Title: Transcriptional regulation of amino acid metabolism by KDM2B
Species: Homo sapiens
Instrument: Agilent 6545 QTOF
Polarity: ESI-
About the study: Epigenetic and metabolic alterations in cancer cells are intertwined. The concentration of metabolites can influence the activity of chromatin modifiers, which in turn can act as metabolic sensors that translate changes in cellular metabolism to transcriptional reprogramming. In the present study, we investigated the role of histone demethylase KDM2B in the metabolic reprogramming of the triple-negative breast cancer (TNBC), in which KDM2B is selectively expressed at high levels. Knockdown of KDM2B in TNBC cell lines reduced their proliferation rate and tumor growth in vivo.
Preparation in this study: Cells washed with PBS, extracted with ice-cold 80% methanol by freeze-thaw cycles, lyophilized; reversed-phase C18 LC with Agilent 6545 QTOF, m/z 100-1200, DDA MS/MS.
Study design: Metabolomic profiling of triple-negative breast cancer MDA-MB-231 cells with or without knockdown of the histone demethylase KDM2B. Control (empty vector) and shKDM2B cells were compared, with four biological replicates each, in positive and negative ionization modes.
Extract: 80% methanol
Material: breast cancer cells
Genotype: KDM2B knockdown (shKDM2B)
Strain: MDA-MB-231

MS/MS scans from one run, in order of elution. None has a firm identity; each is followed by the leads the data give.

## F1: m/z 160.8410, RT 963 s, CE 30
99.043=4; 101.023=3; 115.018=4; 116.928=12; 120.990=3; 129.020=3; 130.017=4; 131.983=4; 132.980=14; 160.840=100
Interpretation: Not annotated.

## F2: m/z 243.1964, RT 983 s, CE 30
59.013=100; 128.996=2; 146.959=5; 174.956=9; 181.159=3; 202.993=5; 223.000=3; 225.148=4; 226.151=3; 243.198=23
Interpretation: [M-H]- of C14H28O3; a weak lead is hydroxytetradecanoate, CCCCCCCCCCCC(O)CC(=O)O or something close to it. Class: Fatty Acyls.
Ranked candidates for C14H28O3 [M-H]-: hydroxytetradecanoate, CCCCCCCCCCCC(O)CC(=O)O: 66% | none of these: 34%
Peaks: 59.013 = C2H3O2-

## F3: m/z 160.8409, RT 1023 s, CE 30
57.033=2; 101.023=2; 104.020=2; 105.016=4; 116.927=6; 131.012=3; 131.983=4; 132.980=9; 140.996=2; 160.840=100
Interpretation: No annotation.

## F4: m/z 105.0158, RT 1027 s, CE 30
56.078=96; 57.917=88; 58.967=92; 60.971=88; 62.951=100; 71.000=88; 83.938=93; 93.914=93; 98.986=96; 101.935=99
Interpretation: Reads as inorganic or metal-containing ion.

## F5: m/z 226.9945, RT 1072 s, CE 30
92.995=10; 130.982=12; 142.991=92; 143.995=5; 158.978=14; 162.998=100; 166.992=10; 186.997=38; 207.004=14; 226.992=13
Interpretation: Best ion formula, uncertain: C5H2F7O2-. This spectrum alone may not be enough to confirm it.
Ranked candidates for C5H3F7O2 [M-H]-: 3,3,4,4,5,5,5-heptafluoropentanoic acid, O=C(O)CC(F)(F)C(F)(F)C(F)(F)F: 30% | 3,4,4,4-tetrafluoro-3-(trifluoromethyl)butanoic acid, O=C(O)CC(F)(C(F)(F)F)C(F)(F)F: 3% | none of these: 67%
Peaks: 92.995 = C3F3- | 142.991 = C4F5- loss of CH2F2O2 | 162.998 = C4HF6- loss of CHFO2 | 166.992 = C3HF6O- loss of C2HFO | 226.992 = C5H2F7O2- (precursor)

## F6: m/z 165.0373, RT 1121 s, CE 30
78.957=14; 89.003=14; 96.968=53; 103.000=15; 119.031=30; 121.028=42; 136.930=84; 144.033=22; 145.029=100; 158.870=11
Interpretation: Neutral losses: HF to 145.029, CH2O2 to 119.031.

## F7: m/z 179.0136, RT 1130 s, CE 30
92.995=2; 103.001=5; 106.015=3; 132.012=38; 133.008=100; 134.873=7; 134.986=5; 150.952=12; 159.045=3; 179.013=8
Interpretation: Neutral losses: CH2O2 to 133.008. Tentative formulas, best first: C4H7N2O4S- (56% of fragment height). Assuming C4H7N2O4S-: peaks explained: 134.986 C2H3N2O3S-, 133.008 C3H5N2O2S-.

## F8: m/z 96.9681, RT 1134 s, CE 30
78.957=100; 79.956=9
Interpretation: Reads as inorganic or metal-containing ion.

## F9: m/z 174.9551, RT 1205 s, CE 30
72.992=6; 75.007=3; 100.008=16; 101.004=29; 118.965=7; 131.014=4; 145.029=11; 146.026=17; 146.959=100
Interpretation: Neutral losses: CO to 146.959.

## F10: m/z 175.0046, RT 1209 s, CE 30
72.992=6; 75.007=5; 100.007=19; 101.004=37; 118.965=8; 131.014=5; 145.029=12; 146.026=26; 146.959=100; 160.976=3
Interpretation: Neutral losses: C2H2O3 to 101.004.

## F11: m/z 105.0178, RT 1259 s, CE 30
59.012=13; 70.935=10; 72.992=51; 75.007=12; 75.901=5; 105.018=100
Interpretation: Neutral losses: CH2O to 75.007, CH4O to 72.992, CH2O2 to 59.012.

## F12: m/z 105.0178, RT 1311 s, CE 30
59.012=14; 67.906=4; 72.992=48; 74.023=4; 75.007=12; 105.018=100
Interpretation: Best ion formula, uncertain: C3H5O4-.
Peaks: 59.012 = C2H3O2- loss of CH2O2 | 72.992 = C2HO3- loss of CH4O | 75.007 = C2H3O3- loss of CH2O | 105.018 = C3H5O4- (precursor)

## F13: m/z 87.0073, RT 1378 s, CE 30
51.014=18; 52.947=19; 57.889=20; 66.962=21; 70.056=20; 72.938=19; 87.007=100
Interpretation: Reads as inorganic or metal-containing ion.

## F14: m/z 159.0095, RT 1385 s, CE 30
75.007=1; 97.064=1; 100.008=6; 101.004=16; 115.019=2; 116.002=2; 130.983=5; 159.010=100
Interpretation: Neutral losses: CO2 to 115.019.

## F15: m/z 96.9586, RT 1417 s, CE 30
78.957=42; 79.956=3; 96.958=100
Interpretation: Reads as inorganic or metal-containing ion.

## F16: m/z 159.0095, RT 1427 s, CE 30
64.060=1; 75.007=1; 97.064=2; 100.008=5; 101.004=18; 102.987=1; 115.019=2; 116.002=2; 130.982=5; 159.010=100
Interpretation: Neutral losses: CO2 to 115.019.

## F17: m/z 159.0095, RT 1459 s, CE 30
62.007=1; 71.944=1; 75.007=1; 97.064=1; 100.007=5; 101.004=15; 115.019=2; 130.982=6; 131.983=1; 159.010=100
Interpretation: Neutral losses: CO2 to 115.019.

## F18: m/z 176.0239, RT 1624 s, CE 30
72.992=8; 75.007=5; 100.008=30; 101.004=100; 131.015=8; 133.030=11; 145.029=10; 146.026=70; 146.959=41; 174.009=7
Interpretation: Unknown.

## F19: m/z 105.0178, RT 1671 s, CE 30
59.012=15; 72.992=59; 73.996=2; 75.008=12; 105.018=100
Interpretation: Best ion formula, uncertain: C3H5O4-.
Peaks: 59.012 = C2H3O2- loss of CH2O2 | 72.992 = C2HO3- loss of CH4O | 75.008 = C2H3O3- loss of CH2O | 105.018 = C3H5O4- (precursor)

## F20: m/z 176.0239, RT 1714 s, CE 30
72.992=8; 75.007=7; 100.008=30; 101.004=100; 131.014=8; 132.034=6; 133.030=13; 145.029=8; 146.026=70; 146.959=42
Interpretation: Unassigned.

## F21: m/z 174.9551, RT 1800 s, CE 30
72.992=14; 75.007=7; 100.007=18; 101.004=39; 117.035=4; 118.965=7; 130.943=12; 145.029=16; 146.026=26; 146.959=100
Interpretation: Neutral losses: CO to 146.959.
